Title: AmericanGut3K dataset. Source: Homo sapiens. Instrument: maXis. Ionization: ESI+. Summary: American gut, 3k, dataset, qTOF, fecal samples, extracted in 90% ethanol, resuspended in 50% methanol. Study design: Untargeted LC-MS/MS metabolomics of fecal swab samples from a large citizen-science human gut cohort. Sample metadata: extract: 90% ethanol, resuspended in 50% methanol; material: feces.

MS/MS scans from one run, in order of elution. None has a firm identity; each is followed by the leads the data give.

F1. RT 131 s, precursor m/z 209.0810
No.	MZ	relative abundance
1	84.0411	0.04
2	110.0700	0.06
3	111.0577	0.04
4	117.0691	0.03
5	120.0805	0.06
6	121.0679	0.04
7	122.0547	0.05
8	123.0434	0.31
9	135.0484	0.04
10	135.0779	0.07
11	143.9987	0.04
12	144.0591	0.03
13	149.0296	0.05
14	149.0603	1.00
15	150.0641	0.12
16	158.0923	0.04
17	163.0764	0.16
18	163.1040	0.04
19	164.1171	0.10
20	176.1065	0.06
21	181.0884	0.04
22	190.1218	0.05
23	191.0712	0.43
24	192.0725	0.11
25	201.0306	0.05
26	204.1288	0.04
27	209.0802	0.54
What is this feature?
C11H13O4+; most likely C11H12O4 as [M+H]+. No structure assigned. This scan alone may not settle the call.
Chance of each structure for C11H12O4 [M+H]+: 5-(3,4-Dihydroxybenzyl)-4,5-dihydrofuran-2(3H)-one, O=C1CCC(Cc2ccc(O)c(O)c2)O1 0.12; other 0.88
Fragment ions: 123.0434 C7H7O2+; 149.0603 C9H9O2+; 209.0802 precursor

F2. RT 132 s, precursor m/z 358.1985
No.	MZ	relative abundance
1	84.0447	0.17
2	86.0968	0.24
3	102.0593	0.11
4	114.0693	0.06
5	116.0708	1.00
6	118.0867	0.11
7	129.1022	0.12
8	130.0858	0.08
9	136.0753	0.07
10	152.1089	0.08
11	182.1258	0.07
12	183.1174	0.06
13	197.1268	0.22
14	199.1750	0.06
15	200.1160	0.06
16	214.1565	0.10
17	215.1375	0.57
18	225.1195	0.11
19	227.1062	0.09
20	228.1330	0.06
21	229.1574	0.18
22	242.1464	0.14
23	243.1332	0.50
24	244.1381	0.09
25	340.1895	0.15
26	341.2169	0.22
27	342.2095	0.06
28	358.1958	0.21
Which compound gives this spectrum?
Ion formula probably C16H28N3O6+. This scan alone may not settle the call.
Chance of each structure for C16H27N3O6 [M+H]+: Ile-Glu-Pro, CCC(C)C(N)C(=O)NC(CCC(=O)O)C(=O)N1CCCC1C(=O)O 0.11; Glu-Ile-Pro, CCC(C)C(NC(=O)C(N)CCC(=O)O)C(=O)N1CCCC1C(=O)O 0.10; Glu-Leu-Pro, CC(C)CC(NC(=O)C(N)CCC(=O)O)C(=O)N1CCCC1C(=O)O 0.06; Leu-Glu-Pro, CC(C)CC(N)C(=O)NC(CCC(=O)O)C(=O)N1CCCC1C(=O)O 0.04; other 0.69
Fragment ions: 84.0447 C4H6NO+; 86.0968 C5H12N+; 116.0708 C5H10NO2+; 118.0867 C5H12NO2+; 129.1022 C6H13N2O+; 130.0858 C6H12NO2+; 136.0753 C8H10NO+; 183.1174 C14H15+; 227.1062 C15H15O2+; 229.1574 C14H19N3+•; 243.1332 C11H19N2O4+; 358.1958 precursor

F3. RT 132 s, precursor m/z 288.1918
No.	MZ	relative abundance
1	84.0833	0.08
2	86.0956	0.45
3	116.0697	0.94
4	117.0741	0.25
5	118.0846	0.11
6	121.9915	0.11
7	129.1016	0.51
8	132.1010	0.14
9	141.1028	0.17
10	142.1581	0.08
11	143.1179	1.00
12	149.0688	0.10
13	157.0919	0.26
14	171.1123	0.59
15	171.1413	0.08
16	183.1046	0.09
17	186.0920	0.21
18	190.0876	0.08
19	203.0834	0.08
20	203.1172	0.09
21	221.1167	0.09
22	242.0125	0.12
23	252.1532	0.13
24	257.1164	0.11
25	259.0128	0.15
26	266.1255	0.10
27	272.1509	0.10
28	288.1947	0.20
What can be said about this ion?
C13H26N3O4+; most likely C13H25N3O4 as [M+H]+. No structure assigned.
Chance of each structure for C13H25N3O4 [M+H]+: Gly-Ile-Val, CCC(C)C(NC(=O)CN)C(=O)NC(C(=O)O)C(C)C 0.17; Gly-Leu-Val, CC(C)CC(NC(=O)CN)C(=O)NC(C(=O)O)C(C)C 0.11; Ile-Gly-Val, CCC(C)C(N)C(=O)NCC(=O)NC(C(=O)O)C(C)C 0.09; Gly-Val-Ile, CCC(C)C(NC(=O)C(NC(=O)CN)C(C)C)C(=O)O 0.04; other 0.59
Fragment ions: 86.0956 C5H12N+; 116.0697 C5H10NO2+; 129.1016 C6H13N2O+; 132.1010 C6H14NO2+; 141.1028 C7H13N2O+; 142.1581 C9H20N+; 143.1179 C7H15N2O+; 171.1123 C8H15N2O2+; 203.1172 C12H15N2O+; 288.1947 precursor

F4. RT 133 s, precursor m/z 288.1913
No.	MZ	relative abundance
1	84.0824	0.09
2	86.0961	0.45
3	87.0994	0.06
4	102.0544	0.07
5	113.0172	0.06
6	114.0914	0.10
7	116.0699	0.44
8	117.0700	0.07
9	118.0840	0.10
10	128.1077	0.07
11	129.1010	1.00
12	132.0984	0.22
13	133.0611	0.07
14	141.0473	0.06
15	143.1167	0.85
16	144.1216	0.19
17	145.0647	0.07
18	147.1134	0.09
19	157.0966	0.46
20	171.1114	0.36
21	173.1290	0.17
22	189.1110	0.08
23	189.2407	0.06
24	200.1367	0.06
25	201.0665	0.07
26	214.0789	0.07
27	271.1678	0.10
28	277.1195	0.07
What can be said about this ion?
Ion formula probably C13H26N3O4+. This scan alone may not settle the call.

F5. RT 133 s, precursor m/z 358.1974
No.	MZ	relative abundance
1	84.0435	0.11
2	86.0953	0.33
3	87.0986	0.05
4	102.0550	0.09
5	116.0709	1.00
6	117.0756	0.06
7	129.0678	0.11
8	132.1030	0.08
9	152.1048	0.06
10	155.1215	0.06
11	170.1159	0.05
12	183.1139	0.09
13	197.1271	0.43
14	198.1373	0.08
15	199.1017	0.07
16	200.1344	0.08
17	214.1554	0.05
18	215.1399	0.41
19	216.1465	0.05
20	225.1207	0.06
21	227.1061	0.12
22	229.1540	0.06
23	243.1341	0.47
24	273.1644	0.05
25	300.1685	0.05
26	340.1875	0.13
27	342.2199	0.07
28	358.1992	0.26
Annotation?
C16H28N3O6+; most likely C16H27N3O6 as [M+H]+. No structure assigned. This scan alone may not settle the call.
Chance of each structure for C16H27N3O6 [M+H]+: Ile-Glu-Pro, CCC(C)C(N)C(=O)NC(CCC(=O)O)C(=O)N1CCCC1C(=O)O 0.11; Glu-Ile-Pro, CCC(C)C(NC(=O)C(N)CCC(=O)O)C(=O)N1CCCC1C(=O)O 0.10; Glu-Leu-Pro, CC(C)CC(NC(=O)C(N)CCC(=O)O)C(=O)N1CCCC1C(=O)O 0.06; Leu-Glu-Pro, CC(C)CC(N)C(=O)NC(CCC(=O)O)C(=O)N1CCCC1C(=O)O 0.04; other 0.69
Fragment ions: 84.0435 C4H6NO+; 102.0550 C4H8NO2+; 116.0709 C5H10NO2+; 214.1554 C10H20N3O2+; 227.1061 C15H15O2+; 229.1540 C11H21N2O3+; 243.1341 C11H19N2O4+; 340.1875 C16H26N3O5+; 358.1992 precursor

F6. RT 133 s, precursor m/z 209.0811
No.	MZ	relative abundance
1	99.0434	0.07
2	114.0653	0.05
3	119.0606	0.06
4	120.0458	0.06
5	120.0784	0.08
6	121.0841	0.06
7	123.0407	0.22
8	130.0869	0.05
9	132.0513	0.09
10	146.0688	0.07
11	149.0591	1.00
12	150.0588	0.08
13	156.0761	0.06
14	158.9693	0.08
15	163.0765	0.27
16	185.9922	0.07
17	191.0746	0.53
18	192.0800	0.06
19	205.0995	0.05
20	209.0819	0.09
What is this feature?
Ion formula C11H13O4+; adduct and structure open. This scan alone may not settle the call.

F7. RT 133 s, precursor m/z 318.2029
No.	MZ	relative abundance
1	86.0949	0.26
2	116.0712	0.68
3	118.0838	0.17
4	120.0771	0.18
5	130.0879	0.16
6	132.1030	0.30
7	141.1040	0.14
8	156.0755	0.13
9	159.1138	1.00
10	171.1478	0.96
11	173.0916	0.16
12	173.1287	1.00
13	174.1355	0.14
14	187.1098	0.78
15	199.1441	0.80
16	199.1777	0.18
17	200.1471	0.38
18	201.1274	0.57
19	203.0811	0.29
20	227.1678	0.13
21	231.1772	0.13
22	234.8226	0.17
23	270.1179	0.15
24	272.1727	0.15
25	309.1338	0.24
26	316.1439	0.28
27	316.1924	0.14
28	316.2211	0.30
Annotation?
C14H28N3O5+; most likely C14H27N3O5 as [M+H]+. No structure assigned.

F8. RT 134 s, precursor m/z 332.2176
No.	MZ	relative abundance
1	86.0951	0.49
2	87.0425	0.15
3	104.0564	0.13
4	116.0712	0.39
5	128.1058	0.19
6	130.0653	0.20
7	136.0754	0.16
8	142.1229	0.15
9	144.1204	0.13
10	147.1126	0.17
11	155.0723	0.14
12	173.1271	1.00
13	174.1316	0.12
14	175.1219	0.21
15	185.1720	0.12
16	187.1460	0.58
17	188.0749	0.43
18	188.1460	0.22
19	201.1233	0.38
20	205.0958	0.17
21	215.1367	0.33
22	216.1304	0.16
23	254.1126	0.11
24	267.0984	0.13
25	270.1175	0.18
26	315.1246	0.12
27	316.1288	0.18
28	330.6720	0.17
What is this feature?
Ion formula C15H30N3O5+; adduct and structure open. This scan alone may not settle the call.

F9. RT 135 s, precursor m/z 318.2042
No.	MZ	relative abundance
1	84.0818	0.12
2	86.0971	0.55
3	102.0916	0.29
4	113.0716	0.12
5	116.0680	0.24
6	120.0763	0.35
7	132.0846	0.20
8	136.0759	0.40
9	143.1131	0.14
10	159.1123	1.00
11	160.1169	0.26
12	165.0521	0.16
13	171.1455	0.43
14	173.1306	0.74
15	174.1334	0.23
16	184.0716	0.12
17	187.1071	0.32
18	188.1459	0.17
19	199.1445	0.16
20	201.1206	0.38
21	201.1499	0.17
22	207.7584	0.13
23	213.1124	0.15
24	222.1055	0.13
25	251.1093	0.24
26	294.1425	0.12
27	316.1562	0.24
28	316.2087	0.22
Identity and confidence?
Fragments with one fitting formula: 136.0759 C8H10NO+, 113.0716 C5H9N2O+, 102.0916 C5H12NO+, 86.0971 C5H12N+.

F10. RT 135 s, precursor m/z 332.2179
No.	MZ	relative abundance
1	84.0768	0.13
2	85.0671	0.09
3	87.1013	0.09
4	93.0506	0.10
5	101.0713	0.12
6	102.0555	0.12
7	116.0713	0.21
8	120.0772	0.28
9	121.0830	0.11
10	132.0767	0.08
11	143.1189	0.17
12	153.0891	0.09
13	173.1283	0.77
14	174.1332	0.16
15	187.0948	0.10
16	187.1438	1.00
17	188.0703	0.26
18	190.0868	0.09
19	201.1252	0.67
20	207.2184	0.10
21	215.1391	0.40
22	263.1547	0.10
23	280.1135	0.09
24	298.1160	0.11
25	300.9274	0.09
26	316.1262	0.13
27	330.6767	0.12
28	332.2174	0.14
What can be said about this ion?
Ion formula probably C15H30N3O5+.
Chance of each structure for C15H29N3O5 [M+H]+: Thr-Val-Leu, CC(C)CC(NC(=O)C(NC(=O)C(N)C(C)O)C(C)C)C(=O)O 0.06; Ser-Leu-Leu, CC(C)CC(NC(=O)C(CC(C)C)NC(=O)C(N)CO)C(=O)O 0.04; other 0.90
Fragment ions: 101.0713 C4H9N2O+; 102.0555 C4H8NO2+; 116.0713 C5H10NO2+; 120.0772 C3H10N3O2+; 132.0767 C4H10N3O2+; 173.1283 C8H17N2O2+; 187.1438 C9H19N2O2+; 201.1252 C12H15N3+•; 215.1391 C10H19N2O3+; 332.2174 precursor

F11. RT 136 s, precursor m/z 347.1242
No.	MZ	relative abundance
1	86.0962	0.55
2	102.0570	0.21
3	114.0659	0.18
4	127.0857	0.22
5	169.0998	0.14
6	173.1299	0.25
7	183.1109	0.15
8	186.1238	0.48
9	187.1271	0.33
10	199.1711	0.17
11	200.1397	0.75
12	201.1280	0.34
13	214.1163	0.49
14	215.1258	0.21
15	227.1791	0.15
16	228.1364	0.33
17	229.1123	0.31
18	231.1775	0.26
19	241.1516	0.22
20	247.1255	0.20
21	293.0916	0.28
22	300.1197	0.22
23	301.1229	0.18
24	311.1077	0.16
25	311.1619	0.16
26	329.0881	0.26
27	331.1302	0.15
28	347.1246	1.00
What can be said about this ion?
Ion formula probably C17H19N2O6+. This scan alone may not settle the call.

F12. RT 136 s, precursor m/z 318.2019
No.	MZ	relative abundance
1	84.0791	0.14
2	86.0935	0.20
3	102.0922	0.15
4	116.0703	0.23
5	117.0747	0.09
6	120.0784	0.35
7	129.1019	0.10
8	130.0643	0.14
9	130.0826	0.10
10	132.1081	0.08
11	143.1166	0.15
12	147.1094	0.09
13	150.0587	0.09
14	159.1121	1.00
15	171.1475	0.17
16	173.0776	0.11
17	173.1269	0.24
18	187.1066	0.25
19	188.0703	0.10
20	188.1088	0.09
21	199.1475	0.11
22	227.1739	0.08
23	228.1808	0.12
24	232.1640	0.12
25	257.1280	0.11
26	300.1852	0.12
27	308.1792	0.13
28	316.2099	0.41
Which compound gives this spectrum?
Ion formula probably C14H28N3O5+. This scan alone may not settle the call.

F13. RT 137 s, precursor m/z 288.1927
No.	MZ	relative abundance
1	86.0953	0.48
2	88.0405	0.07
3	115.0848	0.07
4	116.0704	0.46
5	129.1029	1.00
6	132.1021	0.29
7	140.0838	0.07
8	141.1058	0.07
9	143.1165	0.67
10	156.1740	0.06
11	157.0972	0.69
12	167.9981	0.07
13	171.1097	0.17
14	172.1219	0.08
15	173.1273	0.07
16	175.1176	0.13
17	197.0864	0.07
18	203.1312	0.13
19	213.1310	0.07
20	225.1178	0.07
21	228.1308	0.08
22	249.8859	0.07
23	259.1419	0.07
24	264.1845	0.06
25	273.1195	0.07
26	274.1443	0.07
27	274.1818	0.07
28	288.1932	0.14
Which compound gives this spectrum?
C13H26N3O4+; most likely C13H25N3O4 as [M+H]+. No structure assigned. This scan alone may not settle the call.
Chance of each structure for C13H25N3O4 [M+H]+: Gly-Val-Leu, CC(C)CC(NC(=O)C(NC(=O)CN)C(C)C)C(=O)O 0.14; Gly-Leu-Val, CC(C)CC(NC(=O)CN)C(=O)NC(C(=O)O)C(C)C 0.10; Gly-Val-Ile, CCC(C)C(NC(=O)C(NC(=O)CN)C(C)C)C(=O)O 0.08; Gly-Ile-Val, CCC(C)C(NC(=O)CN)C(=O)NC(C(=O)O)C(C)C 0.06; other 0.62
Fragment ions: 116.0704 C5H10NO2+; 129.1029 C6H13N2O+; 132.1021 C6H14NO2+; 156.1740 C10H22N+; 157.0972 C7H13N2O2+; 288.1932 precursor

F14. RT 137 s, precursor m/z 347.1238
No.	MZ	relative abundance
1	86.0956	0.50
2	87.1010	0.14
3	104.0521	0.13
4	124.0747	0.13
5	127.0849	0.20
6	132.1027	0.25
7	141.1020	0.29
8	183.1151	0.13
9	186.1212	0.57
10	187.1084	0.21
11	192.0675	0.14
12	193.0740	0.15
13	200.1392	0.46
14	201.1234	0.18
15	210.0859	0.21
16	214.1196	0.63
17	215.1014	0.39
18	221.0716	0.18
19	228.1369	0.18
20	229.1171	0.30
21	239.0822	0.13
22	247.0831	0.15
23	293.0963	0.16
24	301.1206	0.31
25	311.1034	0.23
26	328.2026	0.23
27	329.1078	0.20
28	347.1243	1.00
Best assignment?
Ion formula probably C17H19N2O6+.

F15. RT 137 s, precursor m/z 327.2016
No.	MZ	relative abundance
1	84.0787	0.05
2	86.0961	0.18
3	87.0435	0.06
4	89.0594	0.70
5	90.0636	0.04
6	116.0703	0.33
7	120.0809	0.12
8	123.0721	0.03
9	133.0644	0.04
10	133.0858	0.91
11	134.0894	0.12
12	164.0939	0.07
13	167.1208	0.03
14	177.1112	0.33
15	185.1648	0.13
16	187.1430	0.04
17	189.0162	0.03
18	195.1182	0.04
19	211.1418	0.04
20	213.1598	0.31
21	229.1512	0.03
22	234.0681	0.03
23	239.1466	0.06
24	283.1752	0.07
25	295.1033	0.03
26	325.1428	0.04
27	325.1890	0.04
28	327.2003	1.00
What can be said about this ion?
Fragments with one fitting formula: 120.0809 C8H10N+, 116.0703 C5H10NO2+, 89.0594 C4H9O2+, 87.0435 C4H7O2+, 86.0961 C5H12N+.

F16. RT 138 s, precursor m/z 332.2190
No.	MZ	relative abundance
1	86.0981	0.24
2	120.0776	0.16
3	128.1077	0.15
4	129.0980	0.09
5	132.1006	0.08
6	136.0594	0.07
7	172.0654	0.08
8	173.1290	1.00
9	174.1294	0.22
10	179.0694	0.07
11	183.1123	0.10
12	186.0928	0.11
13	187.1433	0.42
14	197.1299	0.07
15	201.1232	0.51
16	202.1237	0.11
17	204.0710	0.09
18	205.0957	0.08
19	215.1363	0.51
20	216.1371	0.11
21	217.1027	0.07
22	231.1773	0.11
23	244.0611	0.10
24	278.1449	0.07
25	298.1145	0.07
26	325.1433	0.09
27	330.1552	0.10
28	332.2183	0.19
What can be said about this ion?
C15H30N3O5+; most likely C15H29N3O5 as [M+H]+. No structure assigned. This scan alone may not settle the call.
Chance of each structure for C15H29N3O5 [M+H]+: Ser-Ile-Ile, CCC(C)C(NC(=O)C(NC(=O)C(N)CO)C(C)CC)C(=O)O 0.18; Ser-Ile-Leu, CCC(C)C(NC(=O)C(N)CO)C(=O)NC(CC(C)C)C(=O)O 0.09; Ser-Leu-Leu, CC(C)CC(NC(=O)C(CC(C)C)NC(=O)C(N)CO)C(=O)O 0.05; Ser-Leu-Ile, CCC(C)C(NC(=O)C(CC(C)C)NC(=O)C(N)CO)C(=O)O 0.05; other 0.63
Fragment ions: 128.1077 C7H14NO+; 136.0594 C4H10NO4+; 173.1290 C8H17N2O2+; 179.0694 C10H11O3+; 183.1123 C9H15N2O2+; 187.1433 C9H19N2O2+; 201.1232 C9H17N2O3+; 332.2183 precursor

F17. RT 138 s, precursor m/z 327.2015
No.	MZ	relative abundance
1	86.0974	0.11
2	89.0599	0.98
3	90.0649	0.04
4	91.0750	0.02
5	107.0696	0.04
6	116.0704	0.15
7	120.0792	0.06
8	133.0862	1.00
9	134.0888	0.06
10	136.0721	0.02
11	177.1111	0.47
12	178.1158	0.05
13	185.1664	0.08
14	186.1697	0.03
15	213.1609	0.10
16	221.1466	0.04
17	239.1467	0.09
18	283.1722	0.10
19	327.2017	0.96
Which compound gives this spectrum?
Fragments with one fitting formula: 116.0704 C5H10NO2+, 89.0599 C4H9O2+.

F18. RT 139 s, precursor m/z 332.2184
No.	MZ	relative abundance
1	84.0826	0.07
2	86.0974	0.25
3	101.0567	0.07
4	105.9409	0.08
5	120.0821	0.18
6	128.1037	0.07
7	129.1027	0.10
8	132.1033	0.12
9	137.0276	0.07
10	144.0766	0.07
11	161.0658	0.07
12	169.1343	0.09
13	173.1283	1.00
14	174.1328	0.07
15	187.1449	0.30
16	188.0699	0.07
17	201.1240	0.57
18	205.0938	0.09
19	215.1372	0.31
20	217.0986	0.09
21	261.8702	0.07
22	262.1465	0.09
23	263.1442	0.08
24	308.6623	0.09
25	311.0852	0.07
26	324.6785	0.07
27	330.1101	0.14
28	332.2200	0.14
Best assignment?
Ion formula probably C15H30N3O5+.
Chance of each structure for C15H29N3O5 [M+H]+: Ser-Leu-Leu, CC(C)CC(NC(=O)C(CC(C)C)NC(=O)C(N)CO)C(=O)O 0.20; Ser-Ile-Ile, CCC(C)C(NC(=O)C(NC(=O)C(N)CO)C(C)CC)C(=O)O 0.10; Ser-Leu-Ile, CCC(C)C(NC(=O)C(CC(C)C)NC(=O)C(N)CO)C(=O)O 0.09; Ser-Ile-Leu, CCC(C)C(NC(=O)C(N)CO)C(=O)NC(CC(C)C)C(=O)O 0.07; Thr-Val-Leu, CC(C)CC(NC(=O)C(NC(=O)C(N)C(C)O)C(C)C)C(=O)O 0.06; other 0.48
Fragment ions: 129.1027 C6H13N2O+; 144.0766 C5H10N3O2+; 169.1343 C9H17N2O+; 173.1283 C8H17N2O2+; 187.1449 C9H19N2O2+; 201.1240 C9H17N2O3+; 332.2200 precursor

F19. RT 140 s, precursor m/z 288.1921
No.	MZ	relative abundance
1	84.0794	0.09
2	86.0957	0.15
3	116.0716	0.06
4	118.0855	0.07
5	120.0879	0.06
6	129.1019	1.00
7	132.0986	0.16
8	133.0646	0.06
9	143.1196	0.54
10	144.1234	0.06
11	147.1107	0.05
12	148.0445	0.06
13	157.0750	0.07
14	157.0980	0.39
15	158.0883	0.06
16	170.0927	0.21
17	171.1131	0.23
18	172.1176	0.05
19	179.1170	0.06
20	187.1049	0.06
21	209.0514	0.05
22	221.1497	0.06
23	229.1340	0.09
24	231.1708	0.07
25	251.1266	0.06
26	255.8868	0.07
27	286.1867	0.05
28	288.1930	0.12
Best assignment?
C13H26N3O4+; most likely C13H25N3O4 as [M+H]+. No structure assigned. This scan alone may not settle the call.
Chance of each structure for C13H25N3O4 [M+H]+: Gly-Ile-Val, CCC(C)C(NC(=O)CN)C(=O)NC(C(=O)O)C(C)C 0.16; Gly-Leu-Val, CC(C)CC(NC(=O)CN)C(=O)NC(C(=O)O)C(C)C 0.08; Gly-Val-Ile, CCC(C)C(NC(=O)C(NC(=O)CN)C(C)C)C(=O)O 0.03; other 0.73
Fragment ions: 86.0957 C5H12N+; 118.0855 C5H12NO2+; 129.1019 C6H13N2O+; 133.0646 C9H9O+; 157.0750 C10H9N2+; 157.0980 C7H13N2O2+; 170.0927 C7H12N3O2+; 171.1131 C8H15N2O2+; 179.1170 C10H15N2O+; 221.1497 C9H21N2O4+; 231.1708 C11H23N2O3+; 288.1930 precursor
